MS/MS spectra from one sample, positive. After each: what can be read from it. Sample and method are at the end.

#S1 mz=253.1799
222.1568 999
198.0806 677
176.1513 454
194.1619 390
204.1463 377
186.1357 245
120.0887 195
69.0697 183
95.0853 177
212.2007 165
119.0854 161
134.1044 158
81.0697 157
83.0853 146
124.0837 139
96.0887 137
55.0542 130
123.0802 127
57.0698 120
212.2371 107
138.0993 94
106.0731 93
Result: The ion is C15H25O3+. This scan alone may not settle the call. Much of the strong signal is not assigned to this ion. RT = 9.4 min

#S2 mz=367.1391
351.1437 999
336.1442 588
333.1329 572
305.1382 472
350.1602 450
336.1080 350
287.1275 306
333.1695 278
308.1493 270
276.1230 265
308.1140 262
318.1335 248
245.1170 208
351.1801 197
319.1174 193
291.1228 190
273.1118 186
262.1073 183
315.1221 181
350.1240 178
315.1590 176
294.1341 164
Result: Best ion formula, uncertain: C18H23O8+. RT = 5.7 min

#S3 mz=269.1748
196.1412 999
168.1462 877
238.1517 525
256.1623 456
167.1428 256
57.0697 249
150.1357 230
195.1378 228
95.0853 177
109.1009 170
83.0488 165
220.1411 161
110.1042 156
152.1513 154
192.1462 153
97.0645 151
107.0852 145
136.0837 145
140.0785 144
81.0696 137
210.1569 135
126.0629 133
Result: The ion is C15H25O4+. This scan alone may not settle the call. Much of the strong signal is not assigned to this ion. RT = 9.5 min

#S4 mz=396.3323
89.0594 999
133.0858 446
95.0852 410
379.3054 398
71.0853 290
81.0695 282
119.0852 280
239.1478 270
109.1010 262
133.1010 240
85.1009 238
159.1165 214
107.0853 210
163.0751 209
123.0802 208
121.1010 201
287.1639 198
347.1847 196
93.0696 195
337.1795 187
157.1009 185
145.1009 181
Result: Neutral losses: NH3 to 379.3054. Fragments with one fitting formula: 159.1165 C12H15+, 157.1009 C12H13+, 145.1009 C11H13+, 133.1010 C10H13+, 133.0858 C6H13O3+, 123.0802 C8H11O+, 121.1010 C9H13+, 119.0852 C9H11+, 109.1010 C8H13+, 107.0853 C8H11+, 95.0852 C7H11+, 93.0696 C7H9+, 89.0594 C4H9O2+, 85.1009 C6H13+, 81.0695 C6H9+, 71.0853 C5H11+. Possible markers: 133.0858 (polyethylene glycol unit), 89.0594 (polyethylene glycol unit). RT = 10.1 min

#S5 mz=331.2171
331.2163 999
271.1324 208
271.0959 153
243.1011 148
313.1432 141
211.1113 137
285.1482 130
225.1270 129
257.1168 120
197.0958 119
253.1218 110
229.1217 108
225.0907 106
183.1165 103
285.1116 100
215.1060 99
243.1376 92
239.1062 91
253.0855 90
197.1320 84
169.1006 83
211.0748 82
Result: Fragments with one fitting formula: 169.1006 C13H13+. RT = 5.9 min

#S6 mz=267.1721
98.9839 999 H4O4P+
69.0696 244 C5H9+
226.2528 242
236.1721 220
83.0852 197 C6H11+
250.1882 195
71.0853 195 C5H11+
55.0541 193 C4H7+
152.1150 192
57.0698 172 C4H9+
95.0853 161 C7H11+
208.1777 155
97.1010 132 C7H13+
109.1010 130 C8H13+
81.0696 113 C6H9+
67.0540 111 C5H7+
110.1042 109
151.1117 104 C10H15O+
190.1672 104
133.1011 100 C10H13+
134.1044 96
107.0852 95 C8H11+
Result: Best ion formula, uncertain: C12H28O4P+. RT = 9.9 min.
Chance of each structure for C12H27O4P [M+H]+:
  Dodecyl dihydrogen phosphate, CCCCCCCCCCCCOP(=O)(O)O, p=9%
  Tributyl phosphate, CCCCOP(=O)(OCCCC)OCCCC, p=8%
  dodecan-6-yl dihydrogen phosphate, CCCCCCC(CCCCC)OP(=O)(O)O, p=3%
  none of these, p=80%

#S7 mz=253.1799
253.1797 999 precursor
111.0439 621 C6H7O2+
95.0853 342 C7H11+
193.1221 342 C12H17O2+
109.1010 313 C8H13+
81.0696 307 C6H9+
225.1848 303 C14H25O2+
149.1323 303 C11H17+
221.1171 282
193.0858 280
133.1010 261 C10H13+
107.0853 250 C8H11+
119.0853 250 C9H11+
105.0697 232 C8H9+
57.0334 226 C3H5O+
193.1011 224
147.1166 221 C11H15+
225.1272 212
93.0697 209 C7H9+
121.1009 196 C9H13+
175.1115 190 C12H15O+
179.1065 182 C11H15O2+
Result: Likely formula C15H24O3 ([M+H]+, ion C15H25O3+). RT = 8.2 min

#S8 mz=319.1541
270.1415 999
238.1153 707
319.1533 668 precursor
196.1047 656
259.1327 465 C16H19O3+
199.1116 354 C14H15O+
171.1165 261 C13H15+
287.1275 260 C17H19O4+
245.1169 247 C15H17O3+
195.1014 238 C11H15O3+
231.1376 230 C15H19O2+
157.1010 223 C12H13+
241.1221 219 C16H17O2+
227.1065 218 C15H15O2+
213.1272 215 C15H17O+
185.0959 207 C13H13O+
185.1323 201 C14H17+
301.1796 195
259.1691 186
301.1431 173 C18H21O4+
273.1481 171 C17H21O3+
245.1534 165 C16H21O2+
Result: Best ion formula, uncertain: C18H23O5+. RT = 8.7 min

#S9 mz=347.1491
347.1494 999 precursor
329.1384 456 C19H21O5+
227.1066 450 C15H15O2+
241.1222 447 C16H17O2+
269.1172 446 C17H17O3+
287.1277 444 C17H19O4+
301.1434 418 C18H21O4+
241.0857 379 C15H13O3+
199.1116 355 C14H15O+
121.0646 327 C8H9O+
213.0909 325 C14H13O2+
259.1330 299 C16H19O3+
185.0959 287 C13H13O+
255.1015 280 C16H15O3+
213.1275 271 C15H17O+
273.1120 270 C16H17O4+
255.1377 257 C17H19O2+
287.0910 256 C16H15O5+
259.0965 237 C15H15O4+
283.1330 235 C18H19O3+
156.1018 220
199.0755 219 C13H11O2+
Result: Likely formula C19H22O6 ([M+H]+, ion C19H23O6+). RT = 5.6 min

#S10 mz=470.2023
435.1650 999 C22H27O9+
81.0332 882 C5H5O+
220.9548 763
141.0544 747 C7H9O3+
453.1753 479 C22H29O10+
222.9520 433
389.1595 423 C21H25O7+
403.1389 422 C21H23O8+
470.2021 422 precursor
221.9581 419
421.1499 404 C21H25O9+
435.1289 401
375.1440 401 C20H23O7+
417.1543 372 C22H25O8+
407.1696 342 C21H27O8+
453.1390 324
435.2015 289
452.0201 281
407.1337 281 C20H23O9+
142.0577 268
357.1334 260 C20H21O6+
329.1388 241 C19H21O5+
Result: Likely formula C22H28O10 ([M+NH4]+, ion C22H32NO10+). RT = 5.5 min

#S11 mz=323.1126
259.0601 999 C14H11O5+
291.0862 507 C15H15O6+
217.0495 465 C12H9O4+
263.0485 393
277.0707 333 C14H13O6+
235.0600 301 C12H11O5+
245.1171 166 C15H17O3+
203.0701 166 C12H11O3+
231.0649 165 C13H11O4+
249.0328 159
231.1014 158 C14H15O3+
263.1276 151
217.0858 150 C13H13O3+
149.0595 145 C9H9O2+
263.0913 141 C14H15O5+
189.0909 140 C12H13O2+
189.0544 138 C11H9O3+
305.1381 135
203.1066 132 C13H15O2+
323.1117 123 precursor
175.0752 117 C11H11O2+
217.1222 115 C14H17O2+
Result: Likely formula C16H18O7 ([M+H]+, ion C16H19O7+). RT = 6.2 min

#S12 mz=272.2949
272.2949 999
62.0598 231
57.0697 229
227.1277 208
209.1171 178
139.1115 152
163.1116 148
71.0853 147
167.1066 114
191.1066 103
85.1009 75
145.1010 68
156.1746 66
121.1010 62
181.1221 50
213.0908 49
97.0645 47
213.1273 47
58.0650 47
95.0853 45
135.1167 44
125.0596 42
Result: Best ion formula, uncertain: C17H38NO+. RT = 8.5 min

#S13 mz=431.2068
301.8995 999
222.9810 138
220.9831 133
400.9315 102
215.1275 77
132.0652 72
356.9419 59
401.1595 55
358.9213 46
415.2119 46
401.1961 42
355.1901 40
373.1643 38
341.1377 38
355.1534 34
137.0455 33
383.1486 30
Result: The ion is C24H31O7+. Another ion of the same compound would help confirm this. Much of the strong signal is not assigned to this ion. RT = 8.6 min

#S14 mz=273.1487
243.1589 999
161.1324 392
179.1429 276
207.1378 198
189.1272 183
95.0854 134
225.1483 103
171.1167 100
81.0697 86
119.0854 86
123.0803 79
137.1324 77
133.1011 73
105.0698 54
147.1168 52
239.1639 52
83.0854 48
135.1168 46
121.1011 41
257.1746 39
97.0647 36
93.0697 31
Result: Best ion formula, uncertain: C17H21O3+. RT = 9.1 min

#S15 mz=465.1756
465.1747 999 precursor
433.1519 221
387.1440 189 C21H23O7+
447.1659 170
369.1332 151 C21H21O6+
405.1548 146 C21H25O8+
415.1392 143 C22H23O8+
419.1701 141 C22H27O8+
355.1175 136 C20H19O6+
327.1225 131 C19H19O5+
447.2023 130
373.1287 126
359.1491 121 C20H23O6+
299.1276 117 C18H19O4+
341.1385 112 C20H21O5+
313.1430 111 C19H21O4+
281.1172 109 C18H17O3+
387.1809 100
271.0963 99 C16H15O4+
415.1756 92
327.1592 92 C20H23O4+
313.1069 91 C18H17O5+
Result: Likely formula C23H28O10 ([M+H]+, ion C23H29O10+). RT = 6.1 min.
Chance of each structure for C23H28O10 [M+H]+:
  COC(=O)C12OCC34C(CC5C(C)=CC(=O)CC5(C)C3C(O)C1O)OC(=O)C(OC(C)=O)C24 (in silico), p=8%
  COC(=O)C1CC(OC(C)=O)C(=O)C2C(C)(C=CC3=CC(=O)OC3O)C(C(=O)O)CCC12C, p=6%
  COC(=O)C12OCC34C(CC5C(C)=CC(=O)C(O)C5(C)C3CC1O)OC(=O)C(OC(C)=O)C24 (in silico), p=4%
  C=C(C)C1Cc2oc(cc2C(=O)OC)C(O)C(C)(O)CC2OC(=O)C3(OC23)C(OC(C)=O)C1, p=3%
  none of these, p=79%

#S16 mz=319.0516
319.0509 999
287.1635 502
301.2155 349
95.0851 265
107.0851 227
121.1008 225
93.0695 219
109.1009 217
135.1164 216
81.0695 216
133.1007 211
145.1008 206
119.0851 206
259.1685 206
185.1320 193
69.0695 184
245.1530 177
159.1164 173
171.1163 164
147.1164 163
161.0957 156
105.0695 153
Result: Fragments with one fitting formula: 109.1009 C8H13+, 107.0851 C8H11+, 105.0695 C8H9+, 95.0851 C7H11+, 93.0695 C7H9+, 81.0695 C6H9+, 69.0695 C5H9+. RT = 10.0 min

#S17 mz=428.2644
165.0909 999 C10H13O2+
197.1171 781 C11H17O3+
83.0489 244 C5H7O+
214.1435 234 C11H20NO3+
109.0647 212 C7H9O+
157.0858 202 C8H13O3+
317.2109 192 C20H29O3+
95.0489 174 C6H7O+
123.0803 166 C8H11O+
392.2431 156 C22H34NO5+
95.0853 153 C7H11+
254.1749 141 C14H24NO3+
215.1277 137 C11H19O4+
285.1847 135 C19H25O2+
139.1116 131 C9H15O+
161.0961 127 C11H13O+
221.1169 124 C13H17O3+
140.1068 123 C8H14NO+
393.1904 121
179.1429 121 C12H19O+
379.1751 118
107.0854 114 C8H11+
Result: Likely formula C22H37NO7 ([M+H]+, ion C22H38NO7+). RT = 8.1 min

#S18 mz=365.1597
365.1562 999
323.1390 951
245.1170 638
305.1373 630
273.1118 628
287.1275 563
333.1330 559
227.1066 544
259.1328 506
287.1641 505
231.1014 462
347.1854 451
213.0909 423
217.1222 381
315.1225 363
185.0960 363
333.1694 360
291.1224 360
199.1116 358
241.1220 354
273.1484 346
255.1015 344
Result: Neutral losses: CH4O to 333.1330, C2H4O2 to 305.1373, C6H12O6 to 185.0960. RT = 8.0 min

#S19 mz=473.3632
473.3613 999 precursor
441.2265 218
455.2402 195
277.1790 183 C17H25O3+
109.1008 181 C8H13+
81.0695 169 C6H9+
135.1163 158 C10H15+
95.0850 158 C7H11+
119.0850 154 C9H11+
107.0852 149 C8H11+
455.2780 146
121.1007 142 C9H13+
133.1007 140 C10H13+
123.0799 135 C8H11O+
423.2159 122
455.3509 113 C30H47O3+
109.0644 111 C7H9O+
93.0695 111 C7H9+
69.0695 108 C5H9+
173.0954 107 C12H13O+
97.1007 106 C7H13+
171.1163 104 C13H15+
Result: The ion is C30H49O4+. This scan alone may not settle the call. RT = 10.0 min

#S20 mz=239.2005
95.0852 999 C7H11+
81.0695 866 C6H9+
197.1322 748
109.0645 676 C7H9O+
119.0852 631 C9H11+
183.1165 582
211.1115 582
109.1009 521 C8H13+
169.1009 500
123.0802 497 C8H11O+
69.0696 489 C5H9+
57.0333 481 C3H5O+
105.0696 471 C8H9+
133.1009 459
224.1191 443
207.1377 423
57.0697 406 C4H9+
93.0696 404 C7H9+
107.0852 403 C8H11+
161.1322 400 C12H17+
147.1165 397
179.1427 371 C12H19O+
Result: Likely formula C15H26O2 ([M+H]+, ion C15H27O2+). RT = 9.7 min

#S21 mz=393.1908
361.2009 999
393.1907 851 precursor
315.1589 503 C19H23O4+
301.1796 492 C19H25O3+
361.1643 490 C20H25O6+
301.1431 489 C18H21O4+
333.1694 480 C19H25O5+
329.1743 469 C20H25O4+
287.1639 423 C18H23O3+
283.1327 411 C18H19O3+
273.1483 394 C17H21O3+
375.1801 367 C21H27O6+
121.1009 366 C9H13+
255.1377 361 C17H19O2+
191.1063 360 C12H15O2+
119.0852 353 C9H11+
259.1326 349 C16H19O3+
165.0907 343 C10H13O2+
227.1064 334 C15H15O2+
137.0594 333 C8H9O2+
245.1168 327 C15H17O3+
109.0646 323 C7H9O+
Result: The ion is C21H29O7+. RT = 9.0 min

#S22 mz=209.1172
209.1171 999 precursor
149.0959 692 C10H13O+
93.0697 642 C7H9+
107.0853 570 C8H11+
121.0646 475 C8H9O+
95.0853 457 C7H11+
177.0908 453 C11H13O2+
135.0803 422 C9H11O+
121.1010 415 C9H13+
81.0696 415 C6H9+
149.0595 366 C9H9O2+
79.0540 361 C6H7+
111.0438 344 C6H7O2+
57.0334 333 C3H5O+
131.0854 320 C10H11+
67.0540 314 C5H7+
135.1167 305 C10H15+
163.1116 301 C11H15O+
91.0540 288 C7H7+
95.0489 276 C6H7O+
191.1064 245 C12H15O2+
55.0177 231 C3H3O+
Result: The ion is C12H17O3+. This scan alone may not settle the call. RT = 6.9 min

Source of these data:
Acquired on: Orbitrap Fusion Lumos
Run details: method: positive mode, MS2, Orbitrap Fusion Lumos; material: algal extract mixed with marine dissolved organic matter
Dataset: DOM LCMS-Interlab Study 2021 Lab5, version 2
